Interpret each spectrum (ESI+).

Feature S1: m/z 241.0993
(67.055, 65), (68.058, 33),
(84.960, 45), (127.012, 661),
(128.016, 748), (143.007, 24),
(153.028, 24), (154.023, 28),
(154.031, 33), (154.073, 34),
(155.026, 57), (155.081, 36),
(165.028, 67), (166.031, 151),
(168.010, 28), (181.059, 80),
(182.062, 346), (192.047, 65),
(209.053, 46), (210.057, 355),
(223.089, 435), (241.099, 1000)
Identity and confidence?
Reads as iron adduct ion (FeC10H21N2O+). Retention 142 s.

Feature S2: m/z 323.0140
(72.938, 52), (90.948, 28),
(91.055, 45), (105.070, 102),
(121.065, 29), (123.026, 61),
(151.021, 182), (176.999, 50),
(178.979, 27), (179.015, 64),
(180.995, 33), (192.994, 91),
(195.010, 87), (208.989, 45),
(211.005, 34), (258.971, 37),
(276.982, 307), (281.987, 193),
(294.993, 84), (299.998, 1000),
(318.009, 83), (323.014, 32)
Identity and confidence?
Reads as iron adduct ion (FeC12H15N2O3S+). Retention 120 s.

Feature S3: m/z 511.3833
(55.055, 18), (57.071, 226) [C4H9+],
(69.070, 14), (71.086, 200) [C5H11+],
(73.065, 55) [C4H9O+], (83.086, 28),
(85.102, 194) [C6H13+], (87.044, 50) [C4H7O2+],
(89.060, 1000) [C4H9O2+], (99.117, 20),
(117.091, 36), (130.086, 19),
(133.086, 469), (141.163, 24),
(177.112, 134), (185.190, 17),
(221.138, 16), (229.215, 35),
(273.242, 13), (283.174, 14),
(327.200, 20), (371.226, 35)
Best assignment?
Tentatively CCCCCCCCCCOCCOCCOCCOCCOCCOCCOCCOCCO or a related isomer (C26H54O9, [M+H]+). Class: Organooxygen compounds. Retention 171 s.
Ranked candidates for C26H54O9 [M+H]+: 0.62 CCCCCCCCCCOCCOCCOCCOCCOCCOCCOCCOCCO; 0.38 none of these

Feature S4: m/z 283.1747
(55.055, 103) [C4H7+], (57.071, 136) [C4H9+],
(67.055, 53) [C5H7+], (69.070, 167) [C5H9+],
(71.086, 104) [C5H11+], (79.055, 50) [C6H7+],
(81.070, 79) [C6H9+], (83.086, 110) [C6H11+],
(85.101, 48) [C6H13+], (89.060, 1000) [C4H9O2+],
(93.070, 67) [C7H9+], (95.086, 101) [C7H11+],
(97.101, 72) [C7H13+], (105.070, 49) [C8H9+],
(107.086, 68) [C8H11+], (121.101, 61) [C9H13+],
(133.086, 427), (135.117, 53) [C10H15+],
(177.112, 87), (247.242, 81),
(265.252, 44), (283.174, 85) [C12H27O7+ (precursor)]
Which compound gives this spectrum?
Tentatively Hexaethylene glycol, OCCOCCOCCOCCOCCOCCO (C12H26O7, [M+H]+). Class: Organooxygen compounds. Retention 104 s.
Ranked candidates for C12H26O7 [M+H]+: 0.69 Hexaethylene glycol, OCCOCCOCCOCCOCCOCCO; 0.31 none of these

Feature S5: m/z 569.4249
(57.071, 147) [C4H9+], (60.081, 20),
(71.086, 90) [C5H11+], (73.065, 43) [C4H9O+],
(85.102, 77) [C6H13+], (86.097, 60),
(87.044, 62) [C4H7O2+], (89.060, 1000) [C4H9O2+],
(97.102, 15), (104.107, 48),
(117.091, 30), (125.000, 47),
(130.086, 21), (131.071, 21),
(133.086, 543), (177.112, 168),
(184.073, 198) [C9H12O4+•], (185.077, 33),
(221.138, 26), (243.230, 17),
(371.227, 18), (415.253, 47) [C18H39O10+]
Annotation?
Tentatively CCCCCCCCCCCOCCOCCOCCOCCOCCOCCOCCOCCOCCO or a related isomer (C29H60O10, [M+H]+). Class: Organooxygen compounds. Retention 175 s.
Ranked candidates for C29H60O10 [M+H]+: 0.51 CCCCCCCCCCCOCCOCCOCCOCCOCCOCCOCCOCCOCCO; 0.49 none of these

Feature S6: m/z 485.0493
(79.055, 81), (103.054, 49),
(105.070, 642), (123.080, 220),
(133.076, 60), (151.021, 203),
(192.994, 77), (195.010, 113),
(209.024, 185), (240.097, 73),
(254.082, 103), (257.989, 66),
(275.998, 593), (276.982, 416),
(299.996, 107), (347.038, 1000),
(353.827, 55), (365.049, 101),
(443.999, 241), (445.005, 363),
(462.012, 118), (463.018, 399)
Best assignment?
Small ions: 105.070 C8H9+, 79.055 C6H7+. Retention 108 s.

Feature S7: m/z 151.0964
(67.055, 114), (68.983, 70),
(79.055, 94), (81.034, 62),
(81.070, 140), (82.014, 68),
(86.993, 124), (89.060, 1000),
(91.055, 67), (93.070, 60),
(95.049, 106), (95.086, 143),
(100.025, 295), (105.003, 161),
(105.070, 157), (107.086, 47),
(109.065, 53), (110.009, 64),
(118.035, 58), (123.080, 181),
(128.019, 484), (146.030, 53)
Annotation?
Tentatively Triethylene glycol, OCCOCCOCCO (C6H14O4, [M+H]+). Much of the strong signal is not assigned to this ion. Retention 109 s.

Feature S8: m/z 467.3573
(55.055, 17), (57.071, 214) [C4H9+],
(69.070, 14), (71.086, 212) [C5H11+],
(73.065, 47) [C4H9O+], (83.086, 26),
(85.102, 198) [C6H13+], (87.044, 39),
(89.060, 1000) [C4H9O2+], (99.117, 16),
(107.070, 14), (117.091, 25),
(130.086, 27), (133.086, 493),
(141.164, 26), (177.112, 128),
(185.190, 14), (229.215, 29),
(239.148, 19), (273.242, 14),
(283.175, 31), (327.201, 63) [C14H31O8+]
Identity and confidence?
Tentatively CCCCCCCCCCOCCOCCOCCOCCOCCOCCOCCO or a related isomer (C24H50O8, [M+H]+). Class: Organooxygen compounds. Retention 171 s.
Ranked candidates for C24H50O8 [M+H]+: 0.55 CCCCCCCCCCOCCOCCOCCOCCOCCOCCOCCO; 0.45 none of these

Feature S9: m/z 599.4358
(55.055, 65) [C4H7+], (57.070, 18),
(69.070, 100) [C5H9+], (73.065, 13),
(83.086, 49) [C6H11+], (87.044, 54) [C4H7O2+],
(89.060, 1000) [C4H9O2+], (97.101, 75) [C7H13+],
(107.071, 34), (111.117, 43) [C8H15+],
(130.086, 15), (131.070, 18),
(133.086, 588), (151.096, 39),
(177.112, 174), (195.123, 54) [C8H19O5+],
(221.138, 29), (239.148, 66) [C10H23O6+],
(283.174, 64), (327.201, 54) [C14H31O8+],
(371.226, 42) [C16H35O9+], (415.253, 105) [C18H39O10+]
Best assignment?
Ion C30H63O11+, likely [M+H]+ of C30H62O11; structure open. Retention 161 s.
Ranked candidates for C30H62O11 [M+H]+: 0.17 CCCCCCCCCCC(O)COCCOCCOCCOCCOCCOCCOCCOCCOCCO; 0.12 OCCCCCCCCCCCCOCCOCCOCCOCCOCCOCCOCCOCCOCCO (in silico); 0.71 none of these

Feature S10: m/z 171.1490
(55.019, 48) [C3H3O+], (55.055, 402) [C4H7+],
(57.034, 37), (67.055, 68) [C5H7+],
(69.070, 192) [C5H9+], (71.050, 45) [C4H7O+],
(72.045, 996) [C3H6NO+], (79.055, 120) [C6H7+],
(81.070, 68) [C6H9+], (83.049, 58) [C5H7O+],
(83.086, 281) [C6H11+], (89.071, 856) [C3H9N2O+],
(93.058, 40), (93.070, 64) [C7H9+],
(94.061, 27), (95.086, 46) [C7H11+],
(97.065, 82) [C6H9O+], (97.102, 64) [C7H13+],
(107.085, 81) [C8H11+], (111.044, 51),
(125.060, 73), (171.149, 1000) [C9H19N2O+ (precursor)]
Which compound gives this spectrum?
Ion C9H19N2O+, likely [M+H]+ of C9H18N2O; structure open. Retention 104 s.
Ranked candidates for C9H18N2O [M+H]+: 0.47 3-Cyclohexyl-1,1-dimethylurea, CN(C)C(=O)NC1CCCCC1; 0.53 none of these

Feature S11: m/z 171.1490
(55.055, 353) [C4H7+], (57.034, 42) [C3H5O+],
(67.055, 47) [C5H7+], (69.070, 174) [C5H9+],
(72.045, 911) [C3H6NO+], (79.055, 90) [C6H7+],
(81.070, 55) [C6H9+], (83.050, 58) [C5H7O+],
(83.086, 324) [C6H11+], (89.071, 917) [C3H9N2O+],
(93.070, 75) [C7H9+], (95.086, 49) [C7H11+],
(97.065, 77) [C6H9O+], (97.101, 69) [C7H13+],
(107.086, 88) [C8H11+], (111.044, 61),
(111.081, 44) [C7H11O+], (125.060, 73),
(125.096, 57) [C8H13O+], (143.085, 43),
(153.091, 40), (171.149, 1000) [C9H19N2O+ (precursor)]
Which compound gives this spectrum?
Ion C9H19N2O+, likely [M+H]+ of C9H18N2O; structure open. Retention 115 s.
Ranked candidates for C9H18N2O [M+H]+: 0.47 3-Cyclohexyl-1,1-dimethylurea, CN(C)C(=O)NC1CCCCC1; 0.53 none of these

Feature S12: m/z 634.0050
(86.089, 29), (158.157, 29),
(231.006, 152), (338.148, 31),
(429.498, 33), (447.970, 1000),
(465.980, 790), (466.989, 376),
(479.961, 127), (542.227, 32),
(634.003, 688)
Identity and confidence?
Reads as inorganic or metal-containing ion. Retention 109 s.

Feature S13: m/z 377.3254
(57.070, 27), (71.086, 27),
(87.045, 16), (89.060, 1000),
(105.999, 13), (107.071, 72) [C4H11O3+],
(133.086, 397), (151.096, 73) [C6H15O4+],
(169.986, 77), (177.112, 82),
(186.010, 15), (195.123, 769) [C8H19O5+],
(231.006, 57)
Best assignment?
Tentatively 2-[2-[2-(2-tridecoxyethoxy)ethoxy]ethoxy]ethanol, CCCCCCCCCCCCCOCCOCCOCCOCCO or a related isomer (C21H44O5, [M+H]+). Class: Organooxygen compounds. Retention 117 s.
Ranked candidates for C21H44O5 [M+H]+: 0.36 2-[2-[2-(2-tridecoxyethoxy)ethoxy]ethoxy]ethanol, CCCCCCCCCCCCCOCCOCCOCCOCCO; 0.64 none of these

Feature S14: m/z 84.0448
(55.055, 6), (56.050, 251) [C3H6N+],
(67.055, 8), (72.028, 18),
(84.045, 1000) [C4H6NO+ (precursor)]
Which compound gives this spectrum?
Ion C4H6NO+, likely [M+H]+ of C4H5NO; structure open. Retention 115 s.

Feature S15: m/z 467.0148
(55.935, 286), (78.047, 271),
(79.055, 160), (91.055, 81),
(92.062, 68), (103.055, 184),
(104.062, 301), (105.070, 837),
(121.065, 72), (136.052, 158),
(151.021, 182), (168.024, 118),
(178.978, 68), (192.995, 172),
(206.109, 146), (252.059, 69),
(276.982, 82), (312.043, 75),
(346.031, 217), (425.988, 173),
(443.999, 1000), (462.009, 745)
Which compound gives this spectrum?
Reads as iron adduct ion (FeC17H17NO11+). Retention 114 s.

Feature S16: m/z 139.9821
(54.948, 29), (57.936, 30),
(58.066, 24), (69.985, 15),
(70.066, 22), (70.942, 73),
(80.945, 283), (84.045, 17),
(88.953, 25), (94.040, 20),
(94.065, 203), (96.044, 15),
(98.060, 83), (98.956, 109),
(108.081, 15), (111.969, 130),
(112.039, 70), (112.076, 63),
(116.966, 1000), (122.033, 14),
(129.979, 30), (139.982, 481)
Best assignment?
Reads as inorganic or metal-containing ion. Retention 104 s.

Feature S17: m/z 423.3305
(55.055, 24), (57.071, 239) [C4H9+],
(69.070, 16), (71.086, 220) [C5H11+],
(73.065, 45) [C4H9O+], (83.086, 28),
(85.102, 199) [C6H13+], (87.045, 30),
(89.060, 1000) [C4H9O2+], (99.117, 17),
(107.071, 14), (117.092, 18),
(130.086, 29), (133.086, 437),
(141.164, 16), (177.112, 112),
(185.190, 15), (195.122, 19),
(229.215, 39), (239.148, 42) [C10H23O6+],
(283.174, 94) [C12H27O7+], (423.330, 25) [C22H47O7+ (precursor)]
Annotation?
Tentatively CCCCCCCCCCOCCOCCOCCOCCOCCOCCO or a related isomer (C22H46O7, [M+H]+). Class: Organooxygen compounds. Retention 171 s.
Ranked candidates for C22H46O7 [M+H]+: 0.60 CCCCCCCCCCOCCOCCOCCOCCOCCOCCO; 0.40 none of these

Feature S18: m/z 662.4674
(55.055, 21), (57.071, 425) [C4H9+],
(69.070, 27), (73.065, 73) [C4H9O+],
(87.044, 108) [C4H7O2+], (89.060, 1000) [C4H9O2+],
(90.063, 23), (99.117, 32),
(117.091, 61) [C6H13O2+], (131.070, 35),
(133.086, 518), (134.089, 31),
(143.143, 36), (175.096, 22),
(177.112, 205), (187.169, 106) [C11H23O2+],
(221.138, 47) [C10H21O5+], (231.195, 65) [C13H27O3+],
(461.286, 22), (547.333, 34),
(645.441, 27), (662.460, 45)
Annotation?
Tentatively CCCCCCCOCCOCCOCCOCCOCCOCCOCCOCCOCCOCCOCCOCCO (C31H64O13, [M+NH4]+). Class: Organooxygen compounds. Retention 160 s.
Ranked candidates for C31H64O13 [M+NH4]+: 0.64 CCCCCCCOCCOCCOCCOCCOCCOCCOCCOCCOCCOCCOCCOCCO; 0.36 none of these

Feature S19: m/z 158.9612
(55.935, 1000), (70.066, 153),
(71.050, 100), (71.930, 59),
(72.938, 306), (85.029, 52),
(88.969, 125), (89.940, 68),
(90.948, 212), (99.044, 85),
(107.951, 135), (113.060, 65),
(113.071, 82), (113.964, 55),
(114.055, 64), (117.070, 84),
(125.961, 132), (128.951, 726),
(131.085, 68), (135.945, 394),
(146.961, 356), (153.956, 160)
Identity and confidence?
Reads as inorganic or metal-containing ion. Retention 107 s.

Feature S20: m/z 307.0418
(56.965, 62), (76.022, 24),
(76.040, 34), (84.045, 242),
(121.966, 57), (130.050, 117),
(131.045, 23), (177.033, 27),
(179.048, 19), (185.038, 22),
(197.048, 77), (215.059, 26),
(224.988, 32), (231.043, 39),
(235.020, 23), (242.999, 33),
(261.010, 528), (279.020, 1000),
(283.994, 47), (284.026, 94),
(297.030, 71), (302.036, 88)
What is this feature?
Reads as metal adduct ion. Retention 105 s.

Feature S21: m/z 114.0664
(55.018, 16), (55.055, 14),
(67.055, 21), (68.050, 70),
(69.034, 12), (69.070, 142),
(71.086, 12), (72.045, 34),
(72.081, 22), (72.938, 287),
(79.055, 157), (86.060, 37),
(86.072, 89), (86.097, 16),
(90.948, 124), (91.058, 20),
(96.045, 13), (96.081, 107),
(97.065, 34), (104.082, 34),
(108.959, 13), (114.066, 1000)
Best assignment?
Ion formula C4H8N3O+; adduct and structure open. Retention 114 s.

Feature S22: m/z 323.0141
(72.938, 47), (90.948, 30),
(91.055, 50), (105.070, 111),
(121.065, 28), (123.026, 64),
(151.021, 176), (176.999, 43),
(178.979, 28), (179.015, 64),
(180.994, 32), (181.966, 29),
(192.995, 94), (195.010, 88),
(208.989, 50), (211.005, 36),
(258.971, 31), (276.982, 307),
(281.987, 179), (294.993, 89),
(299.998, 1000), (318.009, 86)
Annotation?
Reads as iron adduct ion (FeC12H15N2O3S+). Retention 109 s.

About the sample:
Organism: Mus musculus
Instrument: q-exactive plus
Study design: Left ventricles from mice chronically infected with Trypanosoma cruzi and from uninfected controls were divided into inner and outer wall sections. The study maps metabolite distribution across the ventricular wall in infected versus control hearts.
Health: healthy control
Treatment: uninfected control
Material: left ventricle, inner wall
Study: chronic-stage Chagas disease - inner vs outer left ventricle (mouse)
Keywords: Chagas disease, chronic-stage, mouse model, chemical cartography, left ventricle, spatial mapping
